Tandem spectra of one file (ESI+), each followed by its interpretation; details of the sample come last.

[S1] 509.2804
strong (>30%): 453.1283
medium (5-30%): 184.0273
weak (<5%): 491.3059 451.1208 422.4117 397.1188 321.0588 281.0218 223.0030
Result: The ion is C29H43NaO4P+. This ion alone may not settle the call. Much of the strong signal is not assigned to this ion. Observed at 18.6 min.

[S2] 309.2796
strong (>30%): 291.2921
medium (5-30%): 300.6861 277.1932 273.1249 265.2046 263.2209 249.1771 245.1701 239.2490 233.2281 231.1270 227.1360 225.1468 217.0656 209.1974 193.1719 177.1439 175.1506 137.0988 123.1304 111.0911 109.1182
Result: Best ion formula, uncertain: C20H37O2+. Observed at 25.6 min.

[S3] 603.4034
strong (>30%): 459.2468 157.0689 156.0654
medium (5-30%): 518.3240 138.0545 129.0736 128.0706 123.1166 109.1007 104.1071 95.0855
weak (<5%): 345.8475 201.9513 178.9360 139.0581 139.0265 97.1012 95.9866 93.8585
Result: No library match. No confident formula. Low-mass fragments fit 128.0706 C6H10NO2+, 123.1166 C9H15+, 109.1007 C8H13+, 104.1071 C5H14NO+, 95.0855 C7H11+. Possible markers: 104.1071 (choline). Observed at 17.2 min.

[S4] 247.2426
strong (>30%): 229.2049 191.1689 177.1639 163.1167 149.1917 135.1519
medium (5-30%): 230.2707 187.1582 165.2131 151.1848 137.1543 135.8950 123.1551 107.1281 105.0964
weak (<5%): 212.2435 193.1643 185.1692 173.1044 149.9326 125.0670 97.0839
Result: The ion is C18H31+. A better scan would help confirm this. Much of the strong signal is not assigned to this ion. Observed at 23.3 min.

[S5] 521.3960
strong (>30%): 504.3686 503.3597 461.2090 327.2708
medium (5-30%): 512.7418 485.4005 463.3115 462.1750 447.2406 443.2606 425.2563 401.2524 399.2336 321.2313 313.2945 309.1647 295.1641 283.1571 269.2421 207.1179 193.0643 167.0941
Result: Peaks explained: 504.3686 C30H50NO5+, 295.1641 C15H23N2O4+, 207.1179 C16H15+, 193.0643 C14H9O+. Best ion formula, uncertain: C30H53N2O5+. Observed at 23.2 min.

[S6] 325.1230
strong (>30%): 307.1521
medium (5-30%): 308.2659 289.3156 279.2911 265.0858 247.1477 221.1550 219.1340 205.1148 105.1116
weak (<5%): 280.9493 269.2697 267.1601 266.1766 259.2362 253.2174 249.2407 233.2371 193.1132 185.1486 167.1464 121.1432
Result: The ion is C23H17O2+. A better scan would help confirm this. Much of the strong signal is not assigned to this ion. Observed at 15.2 min.

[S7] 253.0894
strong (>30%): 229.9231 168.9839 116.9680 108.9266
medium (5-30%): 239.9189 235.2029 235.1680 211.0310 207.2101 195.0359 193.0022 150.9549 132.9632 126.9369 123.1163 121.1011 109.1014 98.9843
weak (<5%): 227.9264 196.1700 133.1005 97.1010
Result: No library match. No confident formula. Low-mass fragments fit 123.1163 C9H15+, 121.1011 C9H13+, 109.1014 C8H13+. Observed at 27.7 min.

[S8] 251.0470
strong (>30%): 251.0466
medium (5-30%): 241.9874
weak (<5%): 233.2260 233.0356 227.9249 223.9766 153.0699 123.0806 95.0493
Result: Reads as inorganic or metal-containing ion. Observed at 22.8 min.

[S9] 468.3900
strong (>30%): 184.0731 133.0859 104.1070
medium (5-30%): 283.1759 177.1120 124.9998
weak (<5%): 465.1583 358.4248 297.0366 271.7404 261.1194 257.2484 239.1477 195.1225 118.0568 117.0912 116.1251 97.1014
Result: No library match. No confident formula. Low-mass fragments fit 133.0859 C6H13O3+, 104.1070 C5H14NO+. Possible markers: 133.0859 (polyethylene glycol unit), 104.1070 (choline). Observed at 17.4 min.

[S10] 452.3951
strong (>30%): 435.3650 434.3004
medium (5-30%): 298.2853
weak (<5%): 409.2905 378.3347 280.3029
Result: Best ion formula, uncertain: C24H54NO6+. A better scan would help confirm this. Much of the strong signal is not assigned to this ion. Observed at 22.5 min.

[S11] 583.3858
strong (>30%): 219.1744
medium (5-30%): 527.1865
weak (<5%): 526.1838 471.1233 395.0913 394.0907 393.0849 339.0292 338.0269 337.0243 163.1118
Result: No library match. Candidate ion formulas, none certain: C32H55O9+ 0.13. Observed at 22.0 min.

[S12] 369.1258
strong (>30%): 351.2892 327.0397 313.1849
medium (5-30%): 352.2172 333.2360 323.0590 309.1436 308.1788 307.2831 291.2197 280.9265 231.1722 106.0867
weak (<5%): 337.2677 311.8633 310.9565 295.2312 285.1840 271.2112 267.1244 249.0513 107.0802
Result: The ion is C21H22O4P+. A better scan would help confirm this. Much of the strong signal is not assigned to this ion. Observed at 15.3 min.

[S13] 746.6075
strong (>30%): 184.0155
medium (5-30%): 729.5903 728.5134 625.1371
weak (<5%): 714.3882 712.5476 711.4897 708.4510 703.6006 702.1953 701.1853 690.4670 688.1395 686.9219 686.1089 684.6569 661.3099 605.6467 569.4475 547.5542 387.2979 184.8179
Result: Best ion formula, uncertain: C42H85NO7P+. Observed at 24.7 min.

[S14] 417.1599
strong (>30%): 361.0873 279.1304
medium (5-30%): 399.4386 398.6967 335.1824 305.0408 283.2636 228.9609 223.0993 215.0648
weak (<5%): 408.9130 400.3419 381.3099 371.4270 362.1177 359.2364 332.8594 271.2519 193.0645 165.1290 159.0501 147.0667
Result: Best ion formula, uncertain: C19H31O6P2+. A better scan would help confirm this. Much of the strong signal is not assigned to this ion. Observed at 27.5 min.

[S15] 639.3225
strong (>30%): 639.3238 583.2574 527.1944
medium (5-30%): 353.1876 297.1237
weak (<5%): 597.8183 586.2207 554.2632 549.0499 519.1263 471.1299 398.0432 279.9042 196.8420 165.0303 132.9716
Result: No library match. Candidate ion formulas, none certain: C42H43N2O4+ 0.26. Neutral losses: C4H8 to 583.2574. Observed at 16.3 min.

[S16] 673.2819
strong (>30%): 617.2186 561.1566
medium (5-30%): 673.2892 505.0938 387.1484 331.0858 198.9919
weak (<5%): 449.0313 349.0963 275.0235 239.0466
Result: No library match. Candidate ion formulas, none certain: C26H51NaO16P+ 0.22. Neutral losses: C4H8 to 617.2186. Observed at 18.3 min.

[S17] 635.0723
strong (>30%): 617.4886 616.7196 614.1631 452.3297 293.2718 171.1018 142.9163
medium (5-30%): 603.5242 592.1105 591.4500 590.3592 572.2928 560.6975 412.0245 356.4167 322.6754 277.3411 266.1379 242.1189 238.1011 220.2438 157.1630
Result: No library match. No confident formula. Low-mass fragments fit 171.1018 C9H15O3+. Observed at 17.5 min.

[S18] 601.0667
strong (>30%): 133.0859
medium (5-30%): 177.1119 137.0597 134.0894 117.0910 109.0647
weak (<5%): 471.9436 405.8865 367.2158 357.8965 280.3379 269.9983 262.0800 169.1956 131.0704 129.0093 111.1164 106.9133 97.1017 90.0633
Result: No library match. No confident formula. Low-mass fragments fit 133.0859 C6H13O3+, 117.0910 C6H13O2+, 109.0647 C7H9O+. Possible markers: 133.0859 (polyethylene glycol unit). Observed at 16.3 min.

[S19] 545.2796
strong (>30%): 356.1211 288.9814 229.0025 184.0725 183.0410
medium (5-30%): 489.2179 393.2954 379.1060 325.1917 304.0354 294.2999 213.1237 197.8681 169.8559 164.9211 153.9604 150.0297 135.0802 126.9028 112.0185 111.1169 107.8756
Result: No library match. No confident formula. Neutral losses: C4H8 to 489.2179. Low-mass fragments fit 150.0297 C6H4N3O2+, 111.1169 C8H15+. Observed at 23.5 min.

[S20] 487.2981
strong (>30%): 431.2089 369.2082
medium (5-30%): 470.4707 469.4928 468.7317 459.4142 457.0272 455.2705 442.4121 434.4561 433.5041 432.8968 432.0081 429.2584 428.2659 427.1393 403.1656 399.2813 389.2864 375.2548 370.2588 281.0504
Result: The ion is C29H44O4P+. A better scan would help confirm this. Observed at 18.9 min.

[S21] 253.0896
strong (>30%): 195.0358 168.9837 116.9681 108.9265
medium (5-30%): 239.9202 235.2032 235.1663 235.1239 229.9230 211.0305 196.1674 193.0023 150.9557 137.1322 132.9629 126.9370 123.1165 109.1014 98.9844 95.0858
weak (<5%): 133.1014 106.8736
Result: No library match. No confident formula. Low-mass fragments fit 123.1165 C9H15+, 109.1014 C8H13+, 95.0858 C7H11+. Observed at 24.8 min.

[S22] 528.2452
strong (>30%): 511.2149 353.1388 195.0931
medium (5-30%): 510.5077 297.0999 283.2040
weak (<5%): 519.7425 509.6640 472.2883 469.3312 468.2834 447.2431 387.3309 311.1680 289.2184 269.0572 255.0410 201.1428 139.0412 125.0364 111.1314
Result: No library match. Candidate ion formulas, none certain: C28H36FN3O4P+ 0.15. Observed at 18.4 min.

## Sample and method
Organism or sample type: Homo sapiens
Acquired on: LTQ Orbitrap Velos
Treatment: mock infection
Strain: Calu-3
Time: 12 h
Material: cultured lung cells, lipid extract
Extract: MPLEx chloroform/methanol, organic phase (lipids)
Method: lipidomics LC-MS/MS, positive mode, C18 column, LTQ Orbitrap Velos
Title: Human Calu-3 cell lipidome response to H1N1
Tags: omics, lipidomics, H7N9
